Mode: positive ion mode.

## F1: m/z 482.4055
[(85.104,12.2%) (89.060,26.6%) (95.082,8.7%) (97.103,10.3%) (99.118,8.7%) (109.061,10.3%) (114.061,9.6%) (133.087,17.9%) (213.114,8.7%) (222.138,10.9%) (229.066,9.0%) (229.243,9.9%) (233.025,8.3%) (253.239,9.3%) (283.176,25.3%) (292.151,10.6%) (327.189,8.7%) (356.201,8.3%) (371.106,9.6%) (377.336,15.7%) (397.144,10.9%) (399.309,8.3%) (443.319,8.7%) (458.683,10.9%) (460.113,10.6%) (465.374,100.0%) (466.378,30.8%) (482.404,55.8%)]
Ion C25H56NO7+, likely [M+NH4]+ of C25H52O7; structure open. Likely class: Organooxygen compounds. This scan alone may not settle the call. RT = 6.8 min.
Chance of each structure for C25H52O7 [M+NH4]+: 0.27 CCCCCCCCCCCCCOCCOCCOCCOCCOCCOCCO; 0.12 CC(C)CCCCCCCCCCOCCOCCOCCOCCOCCOCCO; 0.61 not listed
Annotated peaks: 97.103 C7H13+; 99.118 C7H15+; 213.114 C11H17O4+; 283.176 C12H27O7+; 465.374 C25H53O7+ loss of NH3; 482.404 C25H56NO7+ (precursor)

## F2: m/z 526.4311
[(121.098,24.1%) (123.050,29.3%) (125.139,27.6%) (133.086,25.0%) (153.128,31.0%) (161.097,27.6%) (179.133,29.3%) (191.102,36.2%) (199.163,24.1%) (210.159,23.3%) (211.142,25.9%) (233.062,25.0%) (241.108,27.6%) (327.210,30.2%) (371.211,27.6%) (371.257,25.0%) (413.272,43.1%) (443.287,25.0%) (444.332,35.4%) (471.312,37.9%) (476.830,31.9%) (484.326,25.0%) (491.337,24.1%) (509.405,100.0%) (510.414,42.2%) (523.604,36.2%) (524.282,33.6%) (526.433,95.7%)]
Best ion formula, uncertain: C27H60NO8+. This scan alone may not settle the call. RT = 6.8 min

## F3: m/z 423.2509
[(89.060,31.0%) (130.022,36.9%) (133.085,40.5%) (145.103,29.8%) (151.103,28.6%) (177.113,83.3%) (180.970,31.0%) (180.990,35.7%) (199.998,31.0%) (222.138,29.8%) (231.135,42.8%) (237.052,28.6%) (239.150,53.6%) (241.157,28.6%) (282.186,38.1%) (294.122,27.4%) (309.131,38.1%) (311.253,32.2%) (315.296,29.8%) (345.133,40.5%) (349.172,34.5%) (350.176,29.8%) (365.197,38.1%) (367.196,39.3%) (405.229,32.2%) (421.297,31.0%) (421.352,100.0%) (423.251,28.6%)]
Best ion formula, uncertain: C20H40O7P+. This scan alone may not settle the call. Much of the strong signal is not assigned to this ion. RT = 6.8 min

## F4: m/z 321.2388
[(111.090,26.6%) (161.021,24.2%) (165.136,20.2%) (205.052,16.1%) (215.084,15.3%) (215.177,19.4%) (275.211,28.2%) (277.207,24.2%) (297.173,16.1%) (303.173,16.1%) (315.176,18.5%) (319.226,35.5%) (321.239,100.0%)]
Best ion formula, uncertain: C18H34NaO3+. Another ion of the same compound would help confirm this. RT = 6.9 min

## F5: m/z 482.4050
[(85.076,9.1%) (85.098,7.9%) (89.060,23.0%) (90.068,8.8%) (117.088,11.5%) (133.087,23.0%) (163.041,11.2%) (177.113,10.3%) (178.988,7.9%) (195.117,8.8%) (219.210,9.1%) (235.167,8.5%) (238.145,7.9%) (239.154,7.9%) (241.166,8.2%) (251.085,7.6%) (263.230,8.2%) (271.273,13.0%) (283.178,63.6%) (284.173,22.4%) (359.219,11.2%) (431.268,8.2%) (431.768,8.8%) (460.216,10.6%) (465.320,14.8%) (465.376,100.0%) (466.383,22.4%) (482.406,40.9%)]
Best ion formula, uncertain: C25H56NO7+. This scan alone may not settle the call. RT = 6.9 min.
Annotated peaks: 219.210 C16H27+; 235.167 C15H23O2+; 283.178 C12H27O7+; 284.173 C11H26NO7+; 465.376 C25H53O7+ loss of NH3; 482.406 C25H56NO7+ (precursor)

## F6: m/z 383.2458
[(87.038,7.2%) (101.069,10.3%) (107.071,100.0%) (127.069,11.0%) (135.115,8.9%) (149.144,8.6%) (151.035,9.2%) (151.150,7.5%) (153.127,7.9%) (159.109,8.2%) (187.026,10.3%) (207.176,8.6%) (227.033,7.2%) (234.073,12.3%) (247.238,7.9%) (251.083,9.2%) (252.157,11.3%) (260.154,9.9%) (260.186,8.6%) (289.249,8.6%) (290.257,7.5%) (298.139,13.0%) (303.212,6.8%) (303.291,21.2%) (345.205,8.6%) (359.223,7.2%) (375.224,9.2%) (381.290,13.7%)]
Tentatively 2-(2-tetradecoxyethoxy)ethyl hydrogen sulfate, CCCCCCCCCCCCCCOCCOCCOS(=O)(=O)O or a related isomer (C18H38O6S, [M+H]+). Likely class: Organic sulfuric acids and derivatives. This scan alone may not settle the call. RT = 6.9 min.
Chance of each structure for C18H38O6S [M+H]+: 0.67 2-(2-tetradecoxyethoxy)ethyl hydrogen sulfate, CCCCCCCCCCCCCCOCCOCCOS(=O)(=O)O; 0.33 not listed
Annotated peaks: 107.071 C4H11O3+; 151.150 C11H19+; 153.127 C10H17O+; 207.176 C14H23O+; 303.291 C18H39O3+ loss of SO3

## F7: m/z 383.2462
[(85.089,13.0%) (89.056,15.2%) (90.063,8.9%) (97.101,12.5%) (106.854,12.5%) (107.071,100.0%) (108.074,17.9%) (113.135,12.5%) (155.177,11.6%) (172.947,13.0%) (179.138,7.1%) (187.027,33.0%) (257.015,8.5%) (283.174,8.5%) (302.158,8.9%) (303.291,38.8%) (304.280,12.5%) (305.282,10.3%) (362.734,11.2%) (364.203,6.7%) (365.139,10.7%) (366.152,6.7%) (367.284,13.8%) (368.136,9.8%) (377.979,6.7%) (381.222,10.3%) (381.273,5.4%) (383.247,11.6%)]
[M+H]+ of C18H38O6S; probably 2-(2-tetradecoxyethoxy)ethyl hydrogen sulfate, CCCCCCCCCCCCCCOCCOCCOS(=O)(=O)O or a near isomer. This scan alone may not settle the call. RT = 6.9 min.
Chance of each structure for C18H38O6S [M+H]+: 0.70 2-(2-tetradecoxyethoxy)ethyl hydrogen sulfate, CCCCCCCCCCCCCCOCCOCCOS(=O)(=O)O; 0.30 not listed
Annotated peaks: 97.101 C7H13+; 107.071 C4H11O3+; 187.027 C4H11O6S+; 283.174 C16H27O2S+; 303.291 C18H39O3+ loss of SO3; 383.247 C18H39O6S+ (precursor)

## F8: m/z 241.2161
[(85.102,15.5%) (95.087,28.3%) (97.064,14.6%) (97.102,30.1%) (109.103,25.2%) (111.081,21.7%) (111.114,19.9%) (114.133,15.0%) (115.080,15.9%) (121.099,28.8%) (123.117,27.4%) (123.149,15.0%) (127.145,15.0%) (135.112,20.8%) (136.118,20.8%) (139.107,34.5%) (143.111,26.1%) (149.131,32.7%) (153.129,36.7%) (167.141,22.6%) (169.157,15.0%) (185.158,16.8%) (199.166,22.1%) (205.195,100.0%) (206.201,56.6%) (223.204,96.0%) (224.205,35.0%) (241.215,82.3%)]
Ion C15H29O2+, likely [M+H]+ of C15H28O2; structure open. RT = 6.9 min.
Annotated peaks: 85.102 C6H13+; 95.087 C7H11+; 97.064 C6H9O+; 97.102 C7H13+; 109.103 C8H13+; 111.081 C7H11O+; 121.099 C9H13+; 123.117 C9H15+; 153.129 C10H17O+ loss of C5H12O; 169.157 C11H21O+ loss of C4H8O; 205.195 C15H25+ loss of 2 H2O; 223.204 C15H27O+ loss of H2O; 241.215 C15H29O2+ (precursor)

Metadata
Organism or sample type: Homo sapiens
MS platform: maXis
Preparation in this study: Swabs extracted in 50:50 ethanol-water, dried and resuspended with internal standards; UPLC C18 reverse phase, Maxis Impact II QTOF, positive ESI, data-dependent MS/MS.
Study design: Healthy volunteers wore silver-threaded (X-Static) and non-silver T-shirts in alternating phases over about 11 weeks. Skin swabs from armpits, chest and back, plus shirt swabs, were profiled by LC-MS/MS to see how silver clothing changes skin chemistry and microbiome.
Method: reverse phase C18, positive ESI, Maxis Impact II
Clinical group: healthy
Time: Week 8
Material: skin swab, armpit
Title: Lululemon clothes study
Accession: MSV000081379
